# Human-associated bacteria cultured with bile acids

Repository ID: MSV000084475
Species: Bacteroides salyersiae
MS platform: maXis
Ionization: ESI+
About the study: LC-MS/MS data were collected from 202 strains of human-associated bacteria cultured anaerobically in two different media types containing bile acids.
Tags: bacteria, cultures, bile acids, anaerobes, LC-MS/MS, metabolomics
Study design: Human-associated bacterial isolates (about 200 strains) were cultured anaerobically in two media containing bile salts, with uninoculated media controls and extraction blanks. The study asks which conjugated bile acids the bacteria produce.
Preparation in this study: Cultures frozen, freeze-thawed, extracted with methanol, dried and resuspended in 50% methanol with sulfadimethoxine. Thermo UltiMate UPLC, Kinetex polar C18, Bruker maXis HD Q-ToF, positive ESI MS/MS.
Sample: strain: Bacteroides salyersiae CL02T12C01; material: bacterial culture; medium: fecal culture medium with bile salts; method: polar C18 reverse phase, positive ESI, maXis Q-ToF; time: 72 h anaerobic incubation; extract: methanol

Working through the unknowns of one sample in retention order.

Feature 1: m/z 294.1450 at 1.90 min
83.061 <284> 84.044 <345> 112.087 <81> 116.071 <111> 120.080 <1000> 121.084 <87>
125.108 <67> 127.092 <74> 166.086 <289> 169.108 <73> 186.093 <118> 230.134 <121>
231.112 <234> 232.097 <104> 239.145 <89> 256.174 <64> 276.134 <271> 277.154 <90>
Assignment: Tentatively Gln-Phe, NC(=O)CCC(N)C(=O)NC(Cc1ccccc1)C(=O)O or a related isomer (C14H19N3O4, [M+H]+). Likely class: Carboxylic acids and derivatives. (p = 0.70).
Assigned peaks: 276.134 C14H18N3O3+ | 232.097 C13H14NO3+ | 231.112 C13H15N2O2+ | 166.086 C9H12NO2+ | 125.108 C7H13N2+ | 120.080 C8H10N+ | 116.071 C5H10NO2+ | 112.087 C5H10N3+ | 84.044 C4H6NO+ | 83.061 C4H7N2+
Structure candidates for C14H19N3O4 [M+H]+, most likely first: Gln-Phe, NC(=O)CCC(N)C(=O)NC(Cc1ccccc1)C(=O)O 0.70 | something else 0.30

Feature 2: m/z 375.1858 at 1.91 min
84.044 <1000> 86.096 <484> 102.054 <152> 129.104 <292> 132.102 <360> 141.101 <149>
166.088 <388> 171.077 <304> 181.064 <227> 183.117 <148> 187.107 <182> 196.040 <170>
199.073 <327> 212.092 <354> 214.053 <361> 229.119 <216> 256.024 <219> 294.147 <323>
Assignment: Likely formula C15H26N4O7 ([M+H]+, ion C15H27N4O7+). A better scan would help confirm this. (p = 0.83).
Assigned peaks: 229.119 C10H17N2O4+ | 212.092 C10H14NO4+ | 199.073 C11H9N3O+• | 187.107 C8H15N2O3+ | 181.064 C13H9O+ | 171.077 C7H11N2O3+ | 141.101 C7H13N2O+ | 132.102 C6H14NO2+ | 102.054 C4H8NO2+ | 86.096 C5H12N+ | 84.044 C4H6NO+
Structure candidates for C15H26N4O7 [M+H]+, most likely first: Glu-Asn-Leu, CC(C)CC(NC(=O)C(CC(N)=O)NC(=O)C(N)CCC(=O)O)C(=O)O 0.17 | Glu-Asn-Ile, CCC(C)C(NC(=O)C(CC(N)=O)NC(=O)C(N)CCC(=O)O)C(=O)O 0.06 | something else 0.77

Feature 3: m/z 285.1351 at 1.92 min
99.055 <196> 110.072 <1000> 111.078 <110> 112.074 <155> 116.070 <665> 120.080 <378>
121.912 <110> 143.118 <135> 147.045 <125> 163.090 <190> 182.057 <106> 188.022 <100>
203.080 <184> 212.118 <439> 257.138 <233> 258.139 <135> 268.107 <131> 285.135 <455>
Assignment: Ion formula probably C15H17N4O2+. (p = 0.55).
Assigned peaks: 285.135 C15H17N4O2+ (precursor) | 268.107 C15H14N3O2+ | 212.118 C13H14N3+ | 147.045 C9H7O2+ | 120.080 C8H10N+ | 116.070 C5H10NO2+ | 110.072 C5H8N3+ | 99.055 C4H7N2O+
Structure candidates for C15H16N4O2 [M+H]+, most likely first: CYCLO(-HIS-PHE), O=C1NC(Cc2cnc[nH]2)C(=O)NC1Cc1ccccc1 0.32 | something else 0.68

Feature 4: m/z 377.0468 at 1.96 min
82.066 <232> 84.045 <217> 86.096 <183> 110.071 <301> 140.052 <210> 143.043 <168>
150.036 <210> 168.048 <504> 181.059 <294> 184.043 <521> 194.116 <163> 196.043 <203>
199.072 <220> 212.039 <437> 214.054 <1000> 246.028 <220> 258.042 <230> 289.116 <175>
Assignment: Low-mass fragments fit 86.096 C5H12N+, 84.045 C4H6NO+, 82.066 C5H8N+. Formula: undetermined. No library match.

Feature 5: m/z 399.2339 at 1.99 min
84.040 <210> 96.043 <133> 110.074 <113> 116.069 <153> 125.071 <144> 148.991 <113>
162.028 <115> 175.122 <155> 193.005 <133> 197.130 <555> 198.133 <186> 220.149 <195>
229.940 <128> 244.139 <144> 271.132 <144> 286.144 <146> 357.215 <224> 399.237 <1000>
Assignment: Ion formula probably C17H31N6O5+. A better scan would help confirm this. (p = 0.81).
Assigned peaks: 399.237 C17H31N6O5+ (precursor) | 357.215 C16H29N4O5+ | 286.144 C15H18N4O2+• | 271.132 C15H17N3O2+• | 244.139 C9H18N5O3+ | 175.122 C11H15N2+ | 125.071 C6H9N2O+

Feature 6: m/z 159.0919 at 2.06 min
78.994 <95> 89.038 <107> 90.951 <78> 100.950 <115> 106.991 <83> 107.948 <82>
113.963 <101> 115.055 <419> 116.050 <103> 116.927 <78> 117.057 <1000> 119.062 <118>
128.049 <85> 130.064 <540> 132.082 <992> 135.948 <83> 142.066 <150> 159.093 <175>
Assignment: The ion is C10H11N2+. A better scan would help confirm this.

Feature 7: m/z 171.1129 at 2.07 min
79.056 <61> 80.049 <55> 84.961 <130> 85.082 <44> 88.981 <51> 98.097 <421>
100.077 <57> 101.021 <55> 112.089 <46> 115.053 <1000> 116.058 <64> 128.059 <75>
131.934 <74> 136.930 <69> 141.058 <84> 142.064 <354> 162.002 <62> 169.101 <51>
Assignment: Ion formula probably C8H15N2O2+. Some main peaks are unassigned, so the spectrum may be mixed.

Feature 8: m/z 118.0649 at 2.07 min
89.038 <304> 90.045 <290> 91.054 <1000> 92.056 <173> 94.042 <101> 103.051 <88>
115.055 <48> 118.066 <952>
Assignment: The ion is C8H8N+. A better scan would help confirm this. (p = 0.97).
Assigned peaks: 118.066 C8H8N+ (precursor) | 91.054 C7H7+ | 89.038 C7H5+

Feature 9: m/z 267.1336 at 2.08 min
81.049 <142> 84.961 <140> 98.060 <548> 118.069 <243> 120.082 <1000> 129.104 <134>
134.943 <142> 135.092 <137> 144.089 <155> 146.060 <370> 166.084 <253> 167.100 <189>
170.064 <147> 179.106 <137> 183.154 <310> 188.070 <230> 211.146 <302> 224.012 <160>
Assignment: The ion is C13H19N2O4+. A better scan would help confirm this.

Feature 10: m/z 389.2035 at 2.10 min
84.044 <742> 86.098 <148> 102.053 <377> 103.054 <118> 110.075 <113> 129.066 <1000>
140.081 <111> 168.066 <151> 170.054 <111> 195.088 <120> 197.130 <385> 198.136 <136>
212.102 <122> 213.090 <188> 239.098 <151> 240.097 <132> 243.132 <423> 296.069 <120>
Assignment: Ion formula probably C16H29N4O7+. (p = 0.55).
Assigned peaks: 243.132 C11H19N2O4+ | 240.097 C10H14N3O4+ | 239.098 C6H15N4O6+ | 212.102 C9H14N3O3+ | 195.088 C8H11N4O2+ | 168.066 C8H10NO3+ | 129.066 C5H9N2O2+ | 84.044 C4H6NO+
Structure candidates for C16H28N4O7 [M+H]+, most likely first: Gln-Glu-Ile, CCC(C)C(NC(=O)C(CCC(=O)O)NC(=O)C(N)CCC(N)=O)C(=O)O 0.14 | Glu-Gln-Leu, CC(C)CC(NC(=O)C(CCC(N)=O)NC(=O)C(N)CCC(=O)O)C(=O)O 0.07 | Gln-Glu-Leu, CC(C)CC(NC(=O)C(CCC(=O)O)NC(=O)C(N)CCC(N)=O)C(=O)O 0.06 | Gln-Leu-Glu, CC(C)CC(NC(=O)C(N)CCC(N)=O)C(=O)NC(CCC(=O)O)C(=O)O 0.06 | something else 0.67

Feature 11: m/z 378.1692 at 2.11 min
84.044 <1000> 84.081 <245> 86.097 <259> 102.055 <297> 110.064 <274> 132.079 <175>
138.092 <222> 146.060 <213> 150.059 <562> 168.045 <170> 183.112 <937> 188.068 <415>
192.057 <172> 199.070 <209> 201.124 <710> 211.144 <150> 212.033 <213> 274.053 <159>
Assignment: Ion formula probably C15H28N3O6S+. (p = 0.58).
Assigned peaks: 212.033 C4H10N3O5S+ | 211.144 C11H19N2O2+ | 201.124 C9H17N2O3+ | 199.070 C8H11N2O4+ | 183.112 C9H15N2O2+ | 168.045 C11H6NO+ | 150.059 C5H12NO2S+ | 146.060 C9H8NO+ | 138.092 C8H12NO+ | 102.055 C4H8NO2+ | 86.097 C5H12N+ | 84.081 C5H10N+ | 84.044 C4H6NO+
Structure candidates for C15H27N3O6S [M+H]+, most likely first: Glu-Val-Met, CSCCC(NC(=O)C(NC(=O)C(N)CCC(=O)O)C(C)C)C(=O)O 0.22 | Val-Glu-Met, CSCCC(NC(=O)C(CCC(=O)O)NC(=O)C(N)C(C)C)C(=O)O 0.04 | Asp-Ile-Met, CCC(C)C(NC(=O)C(N)CC(=O)O)C(=O)NC(CCSC)C(=O)O 0.04 | something else 0.70

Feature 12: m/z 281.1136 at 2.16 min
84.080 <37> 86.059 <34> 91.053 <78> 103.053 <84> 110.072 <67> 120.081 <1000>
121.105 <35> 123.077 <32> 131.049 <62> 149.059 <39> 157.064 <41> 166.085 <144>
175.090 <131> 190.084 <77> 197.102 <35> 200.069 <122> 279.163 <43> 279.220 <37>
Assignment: Tentatively Asp-Phe, NC(CC(=O)O)C(=O)NC(Cc1ccccc1)C(=O)O or a related isomer (C13H16N2O5, [M+H]+). Likely class: Carboxylic acids and derivatives. A better scan would help confirm this. (p = 0.52).
Assigned peaks: 157.064 C11H9O+ | 131.049 C9H7O+ | 120.081 C8H10N+
Structure candidates for C13H16N2O5 [M+H]+, most likely first: Asp-Phe, NC(CC(=O)O)C(=O)NC(Cc1ccccc1)C(=O)O 0.52 | H-phe-asp-oh, NC(Cc1ccccc1)C(=O)NC(CC(=O)O)C(=O)O 0.24 | beta-aspartyl-phenylalanine, NC(CC(=O)NC(Cc1ccccc1)C(=O)O)C(=O)O 0.04 | something else 0.20

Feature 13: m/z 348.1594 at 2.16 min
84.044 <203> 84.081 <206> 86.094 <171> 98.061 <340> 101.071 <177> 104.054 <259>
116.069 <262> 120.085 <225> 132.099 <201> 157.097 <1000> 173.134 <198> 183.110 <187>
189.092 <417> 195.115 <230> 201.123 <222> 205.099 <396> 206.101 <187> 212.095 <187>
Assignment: Ion formula probably C14H26N3O5S+. A better scan would help confirm this.

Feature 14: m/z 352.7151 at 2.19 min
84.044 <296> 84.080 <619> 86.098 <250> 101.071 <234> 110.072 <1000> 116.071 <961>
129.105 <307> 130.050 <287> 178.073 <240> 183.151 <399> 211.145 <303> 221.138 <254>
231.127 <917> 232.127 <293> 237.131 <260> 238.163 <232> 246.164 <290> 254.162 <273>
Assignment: Low-mass fragments fit 130.050 C5H8NO3+, 116.071 C5H10NO2+, 101.071 C4H9N2O+, 84.080 C5H10N+, 84.044 C4H6NO+. Formula: undetermined. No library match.

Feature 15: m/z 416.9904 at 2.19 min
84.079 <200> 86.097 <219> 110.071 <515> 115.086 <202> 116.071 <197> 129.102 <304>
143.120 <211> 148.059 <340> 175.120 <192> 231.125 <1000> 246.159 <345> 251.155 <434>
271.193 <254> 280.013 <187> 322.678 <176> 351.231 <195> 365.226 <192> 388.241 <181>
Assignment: Low-mass fragments fit 116.071 C5H10NO2+, 115.086 C5H11N2O+, 86.097 C5H12N+. Formula: undetermined. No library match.

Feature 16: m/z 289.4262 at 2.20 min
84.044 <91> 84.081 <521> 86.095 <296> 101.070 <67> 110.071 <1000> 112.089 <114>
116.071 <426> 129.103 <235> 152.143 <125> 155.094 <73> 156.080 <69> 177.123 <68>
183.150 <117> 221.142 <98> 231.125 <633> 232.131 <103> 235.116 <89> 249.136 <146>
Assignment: Low-mass fragments fit 84.081 C5H10N+, 84.044 C4H6NO+. Formula: undetermined. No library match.

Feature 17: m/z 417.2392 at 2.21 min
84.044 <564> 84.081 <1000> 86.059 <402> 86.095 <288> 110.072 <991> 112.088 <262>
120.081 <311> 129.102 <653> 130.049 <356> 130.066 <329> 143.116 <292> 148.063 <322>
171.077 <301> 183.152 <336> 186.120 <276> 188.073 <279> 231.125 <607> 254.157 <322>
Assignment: Low-mass fragments fit 130.066 C9H8N+, 130.049 C5H8NO3+, 120.081 C8H10N+, 84.081 C5H10N+, 84.044 C4H6NO+. Formula: undetermined. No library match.

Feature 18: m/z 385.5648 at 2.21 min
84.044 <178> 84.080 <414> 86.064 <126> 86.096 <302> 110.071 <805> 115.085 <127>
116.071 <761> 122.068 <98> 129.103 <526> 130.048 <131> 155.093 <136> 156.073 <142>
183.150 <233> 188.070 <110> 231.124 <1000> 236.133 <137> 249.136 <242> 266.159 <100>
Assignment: Low-mass fragments fit 116.071 C5H10NO2+, 110.071 C5H8N3+, 86.096 C5H12N+, 84.080 C5H10N+, 84.044 C4H6NO+. Formula: undetermined. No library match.

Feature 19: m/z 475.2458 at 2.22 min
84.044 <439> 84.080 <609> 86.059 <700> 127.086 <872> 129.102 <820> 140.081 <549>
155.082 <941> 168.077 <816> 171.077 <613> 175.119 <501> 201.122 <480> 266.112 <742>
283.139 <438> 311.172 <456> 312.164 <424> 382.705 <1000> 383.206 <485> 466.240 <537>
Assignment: Low-mass fragments fit 140.081 C6H10N3O+, 84.080 C5H10N+, 84.044 C4H6NO+. Formula: undetermined. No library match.

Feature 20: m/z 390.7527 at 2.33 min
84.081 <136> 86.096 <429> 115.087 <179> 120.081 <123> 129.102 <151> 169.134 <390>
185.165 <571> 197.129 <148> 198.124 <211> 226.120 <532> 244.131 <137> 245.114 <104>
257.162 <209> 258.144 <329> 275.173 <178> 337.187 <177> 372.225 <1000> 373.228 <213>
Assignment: Low-mass fragments fit 120.081 C8H10N+, 115.087 C5H11N2O+, 86.096 C5H12N+, 84.081 C5H10N+. Formula: undetermined. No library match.

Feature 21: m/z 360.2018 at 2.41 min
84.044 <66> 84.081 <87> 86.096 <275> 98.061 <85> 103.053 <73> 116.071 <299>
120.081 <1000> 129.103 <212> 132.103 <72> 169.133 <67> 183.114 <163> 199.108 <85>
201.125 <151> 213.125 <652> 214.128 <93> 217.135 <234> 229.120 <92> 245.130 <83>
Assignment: Ion formula probably C17H30NO7+. This ion alone may not settle the call. (p = 0.77).
Assigned peaks: 120.081 C8H10N+ | 116.071 C5H10NO2+ | 103.053 C8H7+ | 98.061 C5H8NO+ | 86.096 C5H12N+ | 84.081 C5H10N+ | 84.044 C4H6NO+

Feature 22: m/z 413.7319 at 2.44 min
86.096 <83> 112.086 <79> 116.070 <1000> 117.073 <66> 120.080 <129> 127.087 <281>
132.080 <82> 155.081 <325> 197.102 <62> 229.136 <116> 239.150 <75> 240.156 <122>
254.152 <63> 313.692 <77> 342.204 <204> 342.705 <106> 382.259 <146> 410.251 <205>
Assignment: Low-mass fragments fit 132.080 C9H10N+, 127.087 C6H11N2O+, 120.080 C8H10N+, 116.070 C5H10NO2+, 112.086 C5H10N3+, 86.096 C5H12N+. Formula: undetermined. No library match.

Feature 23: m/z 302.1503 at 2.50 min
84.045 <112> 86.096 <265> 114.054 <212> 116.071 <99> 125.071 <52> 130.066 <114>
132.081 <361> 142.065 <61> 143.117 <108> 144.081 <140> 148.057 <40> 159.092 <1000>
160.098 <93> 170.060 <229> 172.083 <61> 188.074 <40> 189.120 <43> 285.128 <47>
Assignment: [M+H]+ of C16H19N3O3; probably trp-pro, NC(Cc1c[nH]c2ccccc12)C(=O)N1CCCC1C(=O)O or a near isomer. Likely class: Carboxylic acids and derivatives. (p = 0.77).
Assigned peaks: 170.060 C11H8NO+ | 159.092 C10H11N2+ | 144.081 C10H10N+ | 143.117 C7H15N2O+ | 142.065 C10H8N+ | 132.081 C9H10N+ | 125.071 C6H9N2O+ | 116.071 C5H10NO2+ | 114.054 C5H8NO2+ | 86.096 C5H12N+ | 84.045 C4H6NO+
Structure candidates for C16H19N3O3 [M+H]+, most likely first: trp-pro, NC(Cc1c[nH]c2ccccc12)C(=O)N1CCCC1C(=O)O 0.77 | something else 0.23

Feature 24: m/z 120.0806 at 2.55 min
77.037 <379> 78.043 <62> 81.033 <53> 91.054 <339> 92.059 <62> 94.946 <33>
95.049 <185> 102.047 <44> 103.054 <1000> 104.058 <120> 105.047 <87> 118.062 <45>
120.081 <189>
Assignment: The ion is C8H10N+. A better scan would help confirm this. (p = 0.98).
Assigned peaks: 120.081 C8H10N+ (precursor) | 103.054 C8H7+ | 91.054 C7H7+

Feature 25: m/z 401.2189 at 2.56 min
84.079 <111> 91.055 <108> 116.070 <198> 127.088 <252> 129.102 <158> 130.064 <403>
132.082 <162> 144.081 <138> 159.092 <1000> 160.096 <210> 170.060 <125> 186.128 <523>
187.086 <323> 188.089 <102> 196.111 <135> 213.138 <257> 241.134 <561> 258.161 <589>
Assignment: [M+H]+ of C21H28N4O4; probably CC(C)C(NC(=O)C(N)Cc1c[nH]c2ccccc12)C(=O)N1CCCC1C(=O)O or a near isomer. Likely class: Carboxylic acids and derivatives. (p = 0.72).
Assigned peaks: 258.161 C15H20N3O+ | 241.134 C15H17N2O+ | 213.138 C14H17N2+ | 196.111 C14H14N+ | 187.086 C11H11N2O+ | 186.128 C13H16N+ | 170.060 C11H8NO+ | 159.092 C10H11N2+ | 144.081 C10H10N+ | 129.102 C6H13N2O+ | 116.070 C5H10NO2+ | 91.055 C7H7+
Structure candidates for C21H28N4O4 [M+H]+, most likely first: CC(C)C(NC(=O)C(N)Cc1c[nH]c2ccccc12)C(=O)N1CCCC1C(=O)O 0.72 | something else 0.28
